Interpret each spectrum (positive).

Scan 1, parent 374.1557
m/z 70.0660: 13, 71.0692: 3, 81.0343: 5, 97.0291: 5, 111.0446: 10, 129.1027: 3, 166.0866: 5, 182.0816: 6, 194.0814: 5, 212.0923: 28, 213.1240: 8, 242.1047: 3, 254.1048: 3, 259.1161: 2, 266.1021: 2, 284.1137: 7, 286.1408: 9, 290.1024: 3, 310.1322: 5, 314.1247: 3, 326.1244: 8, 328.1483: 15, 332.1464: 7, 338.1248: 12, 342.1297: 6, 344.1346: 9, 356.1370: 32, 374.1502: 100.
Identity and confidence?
Losses from the precursor: C2H2O to 332.1464. By mass alone: 129.1027 C6H13N2O+, 111.0446 C6H7O2+, 97.0291 C5H5O2+, 81.0343 C5H5O+, 70.0660 C4H8N+. Possible markers: 70.0660 (proline immonium). Observed at 140 s.

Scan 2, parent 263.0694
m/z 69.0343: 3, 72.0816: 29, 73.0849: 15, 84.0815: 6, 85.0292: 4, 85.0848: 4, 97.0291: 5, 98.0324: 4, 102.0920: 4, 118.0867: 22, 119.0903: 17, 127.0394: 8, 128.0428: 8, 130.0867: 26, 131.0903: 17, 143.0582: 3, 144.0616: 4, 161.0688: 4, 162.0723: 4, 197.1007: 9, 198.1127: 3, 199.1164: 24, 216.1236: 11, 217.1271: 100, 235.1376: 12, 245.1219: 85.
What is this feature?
By mass alone: 130.0867 C6H12NO2+, 127.0394 C6H7O3+, 118.0867 C5H12NO2+, 97.0291 C5H5O2+, 84.0815 C5H10N+, 72.0816 C4H10N+. Observed at 140 s.

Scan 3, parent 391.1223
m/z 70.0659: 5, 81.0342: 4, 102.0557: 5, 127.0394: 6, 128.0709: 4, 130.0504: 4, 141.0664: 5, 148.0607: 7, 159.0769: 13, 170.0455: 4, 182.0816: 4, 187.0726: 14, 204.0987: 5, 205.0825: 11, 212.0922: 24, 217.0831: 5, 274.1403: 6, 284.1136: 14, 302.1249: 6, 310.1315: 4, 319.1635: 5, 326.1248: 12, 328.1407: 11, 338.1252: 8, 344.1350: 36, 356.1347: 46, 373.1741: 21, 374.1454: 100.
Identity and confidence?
By mass alone: 159.0769 C6H11N2O3+, 141.0664 C6H9N2O2+, 127.0394 C6H7O3+, 102.0557 C4H8NO2+, 70.0659 C4H8N+. Observed at 140 s.

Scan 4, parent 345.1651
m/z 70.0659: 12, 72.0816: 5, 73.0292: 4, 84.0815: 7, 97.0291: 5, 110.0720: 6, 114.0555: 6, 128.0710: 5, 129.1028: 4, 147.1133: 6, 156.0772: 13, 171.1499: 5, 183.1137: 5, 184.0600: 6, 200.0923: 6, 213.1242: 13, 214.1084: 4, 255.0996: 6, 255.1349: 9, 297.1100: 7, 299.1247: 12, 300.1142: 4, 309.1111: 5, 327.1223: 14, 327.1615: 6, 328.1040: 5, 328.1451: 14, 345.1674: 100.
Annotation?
Losses from the precursor: C2H6O to 299.1247, C5H8O4 to 213.1242, C6H10O5 to 183.1137. By mass alone: 171.1499 C9H19N2O+, 156.0772 C6H10N3O2+, 147.1133 C6H15N2O2+, 129.1028 C6H13N2O+, 128.0710 C6H10NO2+, 114.0555 C5H8NO2+, 110.0720 C5H8N3+, 97.0291 C5H5O2+, 84.0815 C5H10N+, 73.0292 C3H5O2+, 72.0816 C4H10N+, 70.0659 C4H8N+. Possible markers: 110.0720 (histidine immonium), 84.0815 (lysine or pipecolate immonium), 70.0659 (proline immonium). Observed at 140 s.

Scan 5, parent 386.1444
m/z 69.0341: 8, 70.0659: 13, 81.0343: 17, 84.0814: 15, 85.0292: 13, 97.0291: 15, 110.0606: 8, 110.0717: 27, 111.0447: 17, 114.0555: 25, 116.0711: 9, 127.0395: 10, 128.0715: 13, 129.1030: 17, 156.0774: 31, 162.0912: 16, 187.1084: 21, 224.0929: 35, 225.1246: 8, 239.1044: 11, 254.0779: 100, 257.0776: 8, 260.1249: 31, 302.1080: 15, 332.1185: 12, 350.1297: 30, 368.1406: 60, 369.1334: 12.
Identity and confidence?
Losses from the precursor: C6H10O5 to 224.0929. By mass alone: 156.0774 C6H10N3O2+, 129.1030 C6H13N2O+, 128.0715 C6H10NO2+, 127.0395 C6H7O3+, 116.0711 C5H10NO2+, 114.0555 C5H8NO2+, 111.0447 C6H7O2+, 110.0717 C5H8N3+, 110.0606 C6H8NO+, 97.0291 C5H5O2+, 85.0292 C4H5O2+, 84.0814 C5H10N+, 81.0343 C5H5O+, 70.0659 C4H8N+, 69.0341 C4H5O+. Possible markers: 110.0717 (histidine immonium). Observed at 140 s.

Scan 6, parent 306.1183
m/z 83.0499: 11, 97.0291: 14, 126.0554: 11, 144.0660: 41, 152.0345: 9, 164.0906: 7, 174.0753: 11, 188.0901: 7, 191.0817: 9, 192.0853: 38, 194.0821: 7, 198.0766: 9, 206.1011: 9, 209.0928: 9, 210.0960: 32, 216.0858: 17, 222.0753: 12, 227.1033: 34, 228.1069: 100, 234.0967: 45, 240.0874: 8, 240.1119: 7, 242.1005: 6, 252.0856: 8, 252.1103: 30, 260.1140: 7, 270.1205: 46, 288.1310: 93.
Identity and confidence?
The ion is C12H20NO8+. This scan alone may not settle the call. Observed at 141 s.

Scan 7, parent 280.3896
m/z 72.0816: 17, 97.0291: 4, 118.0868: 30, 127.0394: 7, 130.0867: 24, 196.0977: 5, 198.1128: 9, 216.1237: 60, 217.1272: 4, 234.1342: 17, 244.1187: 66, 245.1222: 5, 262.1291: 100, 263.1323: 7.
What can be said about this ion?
By mass alone: 72.0816 C4H10N+. Observed at 141 s.

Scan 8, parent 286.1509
m/z 70.0659: 16 [C4H8N+], 84.0816: 6 [C5H10N+], 97.0291: 5 [C5H5O2+], 98.0607: 4 [C5H8NO+], 112.0760: 5 [C6H10NO+], 112.0871: 10 [C5H10N3+], 115.0872: 5 [C5H11N2O+], 116.0711: 19 [C5H10NO2+], 124.0397: 8 [C6H6NO2+], 126.0918: 39 [C7H12NO+], 154.0617: 12 [C6H8N3O2+], 154.0861: 6 [C8H12NO2+], 175.1195: 5 [C6H15N4O2+], 183.1135: 6 [C9H15N2O2+], 191.0835: 5, 209.0925: 9 [C10H13N2O3+ loss of CH7N3O], 226.1197: 6 [C10H16N3O3+ loss of CH4N2O], 227.1032: 24 [C10H15N2O4+ loss of CH5N3], 233.0923: 6, 239.1033: 7, 241.1197: 7, 250.0711: 5, 251.1036: 9, 252.0984: 10, 268.0817: 13, 268.1180: 7 [C11H16N4O4+•], 269.1165: 22, 286.1532: 100 [precursor].
Identity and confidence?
Best ion formula, uncertain: C11H20N5O4+. Estimated probability 0.55. Observed at 141 s.

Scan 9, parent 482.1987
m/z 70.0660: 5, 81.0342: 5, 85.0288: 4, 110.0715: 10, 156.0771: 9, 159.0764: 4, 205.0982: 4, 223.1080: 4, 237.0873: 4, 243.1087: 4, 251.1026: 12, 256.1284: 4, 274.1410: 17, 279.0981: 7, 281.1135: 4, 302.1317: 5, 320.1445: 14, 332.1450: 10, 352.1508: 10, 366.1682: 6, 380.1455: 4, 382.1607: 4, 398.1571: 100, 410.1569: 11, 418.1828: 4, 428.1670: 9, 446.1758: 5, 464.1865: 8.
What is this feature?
By mass alone: 156.0771 C6H10N3O2+, 110.0715 C5H8N3+, 81.0342 C5H5O+, 70.0660 C4H8N+. Observed at 141 s.

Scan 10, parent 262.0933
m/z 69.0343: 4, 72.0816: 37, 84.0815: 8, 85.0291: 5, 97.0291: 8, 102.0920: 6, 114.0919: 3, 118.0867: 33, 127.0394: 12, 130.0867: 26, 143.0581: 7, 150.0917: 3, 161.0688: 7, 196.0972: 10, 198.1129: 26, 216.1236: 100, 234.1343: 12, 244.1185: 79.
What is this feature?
By mass alone: 130.0867 C6H12NO2+, 127.0394 C6H7O3+, 118.0867 C5H12NO2+, 102.0920 C5H12NO+, 97.0291 C5H5O2+, 84.0815 C5H10N+, 72.0816 C4H10N+. Observed at 141 s.

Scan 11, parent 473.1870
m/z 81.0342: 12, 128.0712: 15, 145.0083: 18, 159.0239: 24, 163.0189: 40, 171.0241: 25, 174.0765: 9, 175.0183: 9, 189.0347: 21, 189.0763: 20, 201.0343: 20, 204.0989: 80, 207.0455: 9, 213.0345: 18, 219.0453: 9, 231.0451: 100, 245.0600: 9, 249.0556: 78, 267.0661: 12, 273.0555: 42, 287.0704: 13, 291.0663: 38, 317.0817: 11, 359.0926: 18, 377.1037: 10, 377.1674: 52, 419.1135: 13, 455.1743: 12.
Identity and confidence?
By mass alone: 128.0712 C6H10NO2+, 81.0342 C5H5O+. Observed at 141 s.

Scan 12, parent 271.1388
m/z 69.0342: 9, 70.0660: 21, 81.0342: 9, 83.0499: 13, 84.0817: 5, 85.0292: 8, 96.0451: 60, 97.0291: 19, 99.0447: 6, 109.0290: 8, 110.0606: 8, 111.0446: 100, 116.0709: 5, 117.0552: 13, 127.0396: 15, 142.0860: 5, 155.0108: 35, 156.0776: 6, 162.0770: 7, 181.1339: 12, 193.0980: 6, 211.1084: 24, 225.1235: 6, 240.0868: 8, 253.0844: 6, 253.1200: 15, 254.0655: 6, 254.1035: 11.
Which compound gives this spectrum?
By mass alone: 162.0770 C6H12NO4+, 127.0396 C6H7O3+, 117.0552 C5H9O3+, 116.0709 C5H10NO2+, 111.0446 C6H7O2+, 110.0606 C6H8NO+, 109.0290 C6H5O2+, 99.0447 C5H7O2+, 97.0291 C5H5O2+, 96.0451 C5H6NO+, 85.0292 C4H5O2+, 84.0817 C5H10N+, 83.0499 C5H7O+, 81.0342 C5H5O+, 70.0660 C4H8N+, 69.0342 C4H5O+. Possible markers: 70.0660 (proline immonium). Observed at 142 s.

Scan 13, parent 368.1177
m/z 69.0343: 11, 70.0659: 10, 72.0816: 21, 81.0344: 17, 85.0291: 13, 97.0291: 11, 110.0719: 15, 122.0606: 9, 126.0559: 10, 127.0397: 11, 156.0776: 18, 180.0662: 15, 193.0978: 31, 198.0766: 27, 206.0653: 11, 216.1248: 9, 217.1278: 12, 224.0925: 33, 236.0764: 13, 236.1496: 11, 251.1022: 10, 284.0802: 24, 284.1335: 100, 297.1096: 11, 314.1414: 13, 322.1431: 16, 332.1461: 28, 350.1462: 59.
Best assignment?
Losses from the precursor: C5H8O4 to 236.0764, C6H10O5 to 206.0653. By mass alone: 156.0776 C6H10N3O2+, 127.0397 C6H7O3+, 126.0559 C6H8NO2+, 122.0606 C7H8NO+, 110.0719 C5H8N3+, 97.0291 C5H5O2+, 85.0291 C4H5O2+, 81.0344 C5H5O+, 72.0816 C4H10N+, 70.0659 C4H8N+, 69.0343 C4H5O+. Possible markers: 110.0719 (histidine immonium). Observed at 142 s.

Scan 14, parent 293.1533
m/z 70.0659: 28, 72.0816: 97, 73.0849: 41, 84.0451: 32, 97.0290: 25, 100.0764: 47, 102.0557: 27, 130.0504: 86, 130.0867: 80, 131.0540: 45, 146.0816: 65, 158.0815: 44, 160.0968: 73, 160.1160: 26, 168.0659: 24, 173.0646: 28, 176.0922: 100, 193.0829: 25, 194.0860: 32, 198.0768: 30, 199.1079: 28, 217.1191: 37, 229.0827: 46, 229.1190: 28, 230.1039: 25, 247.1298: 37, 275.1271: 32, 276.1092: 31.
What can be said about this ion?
Candidate ion formulas, none certain: C12H25N2O4S+ 0.09. By mass alone: 158.0815 C7H12NO3+, 146.0816 C6H12NO3+, 130.0867 C6H12NO2+, 130.0504 C5H8NO3+, 102.0557 C4H8NO2+, 100.0764 C5H10NO+, 97.0290 C5H5O2+, 84.0451 C4H6NO+, 72.0816 C4H10N+, 70.0659 C4H8N+. Possible markers: 84.0451 (glutamate or glutamine fragment), 70.0659 (proline immonium). Observed at 142 s.

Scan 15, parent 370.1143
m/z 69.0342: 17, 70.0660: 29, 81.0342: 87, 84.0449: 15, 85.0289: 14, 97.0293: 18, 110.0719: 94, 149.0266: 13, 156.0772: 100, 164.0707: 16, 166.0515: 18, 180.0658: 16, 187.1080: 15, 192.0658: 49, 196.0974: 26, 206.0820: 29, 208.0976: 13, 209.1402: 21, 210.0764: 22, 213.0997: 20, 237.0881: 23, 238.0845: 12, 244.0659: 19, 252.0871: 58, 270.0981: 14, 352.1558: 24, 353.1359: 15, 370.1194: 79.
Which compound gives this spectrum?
Candidate ion formulas, none certain: C17H16N5O5+ 0.58. Top candidate: [M+H]+ of C17H15N5O5. If C17H16N5O5+: assigned ions: 237.0881 C11H13N2O4+, 210.0764 C10H12NO4+, 206.0820 C11H12NO3+, 192.0658 C10H10NO3+, 180.0658 C9H10NO3+, 166.0515 C8H8NO3+, 164.0707 C9H10NO2+, 156.0772 C6H10N3O2+, 110.0719 C5H8N3+, 97.0293 C5H5O2+, 85.0289 C4H5O2+, 84.0449 C4H6NO+, 81.0342 C5H5O+, 70.0660 C4H8N+, 69.0342 C4H5O+. Observed at 142 s.

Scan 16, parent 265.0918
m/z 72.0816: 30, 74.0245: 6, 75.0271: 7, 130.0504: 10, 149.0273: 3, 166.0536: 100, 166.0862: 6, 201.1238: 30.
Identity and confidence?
By mass alone: 130.0504 C5H8NO3+, 74.0245 C2H4NO2+, 72.0816 C4H10N+. Observed at 143 s.

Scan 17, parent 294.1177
m/z 69.0344: 21 [C4H5O+], 70.0659: 42 [C4H8N+], 72.0816: 30 [C4H10N+], 81.0343: 31 [C5H5O+], 84.0451: 57 [C4H6NO+], 85.0292: 23 [C4H5O2+], 90.0557: 44 [C3H8NO2+], 97.0291: 32 [C5H5O2+], 102.0557: 49 [C4H8NO2+], 125.0479: 21 [C6H7NO2+•], 127.0398: 24 [C6H7O3+], 130.0503: 53 [C5H8NO3+], 130.0867: 40 [C6H12NO2+], 144.0660: 28 [C6H10NO3+], 152.0709: 46 [C8H10NO2+], 162.1134: 21 [C7H16NO3+], 168.0661: 64 [C8H10NO3+], 170.0819: 53 [C8H12NO3+], 180.0662: 73 [C9H10NO3+], 188.0925: 25 [C8H14NO4+], 198.0767: 95 [C9H12NO4+ loss of C2H8O4], 199.1082: 100, 205.0293: 39, 216.0880: 33 [C9H14NO5+ loss of C2H6O3], 230.1040: 75 [C10H16NO5+ loss of CH2O2 + H2O], 248.1141: 60 [C10H18NO6+ loss of CH2O2], 258.0982: 80 [C11H16NO6+ loss of 2 H2O], 276.1102: 87.
Which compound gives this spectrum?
C11H20NO8+; most likely C11H19NO8 as [M+H]+. No structure assigned. Estimated probability 0.84. Observed at 143 s.

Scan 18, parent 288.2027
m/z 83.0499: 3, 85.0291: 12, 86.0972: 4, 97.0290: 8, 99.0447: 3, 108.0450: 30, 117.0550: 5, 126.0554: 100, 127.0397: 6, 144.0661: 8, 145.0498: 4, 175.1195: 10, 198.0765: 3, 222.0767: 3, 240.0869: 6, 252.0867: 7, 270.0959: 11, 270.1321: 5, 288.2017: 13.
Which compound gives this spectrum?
By mass alone: 85.0291 C4H5O2+. Observed at 143 s.

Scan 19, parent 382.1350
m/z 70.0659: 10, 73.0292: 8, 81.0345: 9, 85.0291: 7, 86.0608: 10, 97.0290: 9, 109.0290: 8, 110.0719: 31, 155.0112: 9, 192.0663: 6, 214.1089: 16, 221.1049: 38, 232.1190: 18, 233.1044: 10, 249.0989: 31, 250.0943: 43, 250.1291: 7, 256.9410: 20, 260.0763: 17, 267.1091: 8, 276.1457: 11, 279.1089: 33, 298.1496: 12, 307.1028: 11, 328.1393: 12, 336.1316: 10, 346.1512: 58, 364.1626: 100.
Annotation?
Losses from the precursor: C5H8O4 to 250.0943. By mass alone: 110.0719 C5H8N3+, 109.0290 C6H5O2+, 97.0290 C5H5O2+, 86.0608 C4H8NO+, 85.0291 C4H5O2+, 73.0292 C3H5O2+, 70.0659 C4H8N+. Possible markers: 110.0719 (histidine immonium). Observed at 143 s.

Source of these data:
Source given for the study: cereal vinegar sediment (food)
Mass spectrometer: Q Exactive HF-X
Material: cereal vinegar sediment
Extract: 80% methanol
Method: positive mode, HSS T3, Q Exactive HF-X
Dataset: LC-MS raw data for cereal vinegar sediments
Tags: cereal vinegar sediment, LC-MS
